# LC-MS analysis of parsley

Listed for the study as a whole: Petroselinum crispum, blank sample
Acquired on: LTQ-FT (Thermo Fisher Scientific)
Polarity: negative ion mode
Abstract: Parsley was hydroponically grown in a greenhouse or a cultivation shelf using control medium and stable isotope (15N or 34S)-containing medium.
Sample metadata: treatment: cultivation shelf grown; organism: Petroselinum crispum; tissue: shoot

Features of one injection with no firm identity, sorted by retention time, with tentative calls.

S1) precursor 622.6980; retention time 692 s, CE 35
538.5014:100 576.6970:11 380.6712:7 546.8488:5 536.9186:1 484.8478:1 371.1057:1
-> Reads as inorganic or metal-containing ion.

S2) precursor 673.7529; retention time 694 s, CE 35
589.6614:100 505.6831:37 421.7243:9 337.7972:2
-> Reads as inorganic or metal-containing ion. The spectrum may be mixed.

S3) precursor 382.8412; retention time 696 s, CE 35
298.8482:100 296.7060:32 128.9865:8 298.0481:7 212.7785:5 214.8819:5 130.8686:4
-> Reads as inorganic or metal-containing ion.

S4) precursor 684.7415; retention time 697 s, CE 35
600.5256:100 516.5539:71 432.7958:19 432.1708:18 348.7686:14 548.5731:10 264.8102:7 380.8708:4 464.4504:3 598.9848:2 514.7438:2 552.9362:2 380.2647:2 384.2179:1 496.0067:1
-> Reads as inorganic or metal-containing ion.

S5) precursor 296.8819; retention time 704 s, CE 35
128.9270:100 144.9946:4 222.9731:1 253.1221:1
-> Reads as inorganic or metal-containing ion.

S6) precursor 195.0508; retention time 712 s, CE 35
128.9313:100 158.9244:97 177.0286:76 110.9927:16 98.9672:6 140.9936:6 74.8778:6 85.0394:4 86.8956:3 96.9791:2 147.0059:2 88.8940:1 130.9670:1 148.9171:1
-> Best ion formula, uncertain: C6H11O7-. This scan alone may not settle the call. Much of the strong signal is not assigned to this ion.

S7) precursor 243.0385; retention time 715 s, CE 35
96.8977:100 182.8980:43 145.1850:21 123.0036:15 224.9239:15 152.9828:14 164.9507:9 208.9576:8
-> Reads as inorganic or metal-containing ion. The spectrum may be mixed.

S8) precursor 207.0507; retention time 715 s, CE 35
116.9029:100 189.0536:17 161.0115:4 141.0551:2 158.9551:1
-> Best ion formula, uncertain: C7H11O7-. Another ion of the same compound would help confirm this. Much of the strong signal is not assigned to this ion.
